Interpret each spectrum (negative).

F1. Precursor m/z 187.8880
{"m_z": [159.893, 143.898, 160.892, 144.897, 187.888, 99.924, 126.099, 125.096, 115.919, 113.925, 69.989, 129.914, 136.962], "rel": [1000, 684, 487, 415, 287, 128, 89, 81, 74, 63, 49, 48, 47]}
Likely inorganic or metal-containing ion. (p = 0.80). Elutes at 16.9 min. CE 21.5.

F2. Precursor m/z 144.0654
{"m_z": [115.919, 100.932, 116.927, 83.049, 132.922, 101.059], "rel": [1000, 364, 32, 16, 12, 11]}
Likely inorganic or metal-containing ion. (p = 0.80). Elutes at 16.9 min. CE 21.5.

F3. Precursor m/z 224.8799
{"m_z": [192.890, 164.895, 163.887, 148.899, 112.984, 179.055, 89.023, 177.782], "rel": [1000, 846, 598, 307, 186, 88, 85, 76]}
Likely inorganic or metal-containing ion. (p = 0.80). Elutes at 16.9 min. CE 21.5.

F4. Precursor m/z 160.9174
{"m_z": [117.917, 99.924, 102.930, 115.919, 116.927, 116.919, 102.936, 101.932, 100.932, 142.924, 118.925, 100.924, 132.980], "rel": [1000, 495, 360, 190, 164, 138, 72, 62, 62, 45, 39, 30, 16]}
Likely inorganic or metal-containing ion. (p = 0.80) The spectrum may be mixed. Elutes at 17.0 min. CE 21.5.

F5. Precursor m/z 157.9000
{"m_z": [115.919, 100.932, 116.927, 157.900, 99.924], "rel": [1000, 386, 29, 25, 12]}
Likely inorganic or metal-containing ion. (p = 0.80). Elutes at 17.0 min. CE 21.5.

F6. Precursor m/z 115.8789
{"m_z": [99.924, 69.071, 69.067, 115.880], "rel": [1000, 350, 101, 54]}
Likely inorganic or metal-containing ion. (p = 0.80) The spectrum may be mixed. Elutes at 17.0 min. CE 21.5.

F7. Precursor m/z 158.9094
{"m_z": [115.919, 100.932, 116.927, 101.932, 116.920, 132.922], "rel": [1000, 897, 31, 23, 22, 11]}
Likely inorganic or metal-containing ion. (p = 0.80) The spectrum may be mixed. Elutes at 17.0 min. CE 21.5.

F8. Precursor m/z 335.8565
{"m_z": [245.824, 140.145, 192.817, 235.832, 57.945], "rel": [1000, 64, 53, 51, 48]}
Likely inorganic or metal-containing ion. (p = 0.65). Elutes at 17.0 min. CE 21.5.

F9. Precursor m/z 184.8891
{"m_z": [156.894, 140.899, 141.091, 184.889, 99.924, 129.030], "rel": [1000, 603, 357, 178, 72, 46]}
Neutral losses: CO to 156.894, CO2 to 140.899. No confident formula. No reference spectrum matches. Elutes at 17.0 min. CE 21.5.

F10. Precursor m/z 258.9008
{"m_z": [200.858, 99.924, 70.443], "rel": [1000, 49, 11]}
Likely inorganic or metal-containing ion. A better scan would help confirm this. (p = 0.78). Elutes at 17.0 min. CE 21.5.

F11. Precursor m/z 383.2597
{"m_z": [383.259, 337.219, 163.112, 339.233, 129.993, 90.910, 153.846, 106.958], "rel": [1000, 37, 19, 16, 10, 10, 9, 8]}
Ion formula probably C25H35O3-. Elutes at 17.0 min. CE 21.5.

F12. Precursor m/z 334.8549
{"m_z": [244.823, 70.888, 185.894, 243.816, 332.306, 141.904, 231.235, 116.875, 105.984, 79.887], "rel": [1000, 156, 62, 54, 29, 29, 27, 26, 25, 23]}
Likely inorganic or metal-containing ion. A better scan would help confirm this. (p = 0.78). Elutes at 17.0 min. CE 21.5.

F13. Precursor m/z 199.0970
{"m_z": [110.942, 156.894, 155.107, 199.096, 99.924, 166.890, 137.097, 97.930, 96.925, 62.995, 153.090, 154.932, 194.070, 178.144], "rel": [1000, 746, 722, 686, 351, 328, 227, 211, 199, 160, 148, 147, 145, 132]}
Neutral losses: CO2 to 155.107. No confident formula. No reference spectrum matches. The spectrum may be mixed. Elutes at 17.0 min. CE 21.5.

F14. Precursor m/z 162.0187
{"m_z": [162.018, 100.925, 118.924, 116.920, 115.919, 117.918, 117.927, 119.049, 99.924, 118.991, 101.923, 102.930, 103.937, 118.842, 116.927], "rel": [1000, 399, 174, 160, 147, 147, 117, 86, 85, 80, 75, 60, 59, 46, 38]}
Likely inorganic or metal-containing ion. (p = 0.80) The spectrum may be mixed. Elutes at 17.0 min. CE 21.5.

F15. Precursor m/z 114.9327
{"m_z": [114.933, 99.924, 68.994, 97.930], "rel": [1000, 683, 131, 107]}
Likely inorganic or metal-containing ion. A better scan would help confirm this. (p = 0.78). Elutes at 17.0 min. CE 21.5.

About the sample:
Source: Solanum lycopersicum
Mass spectrometer: Thermo Q Exactive Plus Orbitrap
Study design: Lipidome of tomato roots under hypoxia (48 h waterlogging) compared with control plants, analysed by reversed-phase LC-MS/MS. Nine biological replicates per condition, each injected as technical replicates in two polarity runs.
Sample metadata: extract: isopropanol/chloroform/methanol lipid extraction; method: C30 reversed phase, negative mode; strain: Moneymaker; treatment: control (no waterlogging); material: roots
Title: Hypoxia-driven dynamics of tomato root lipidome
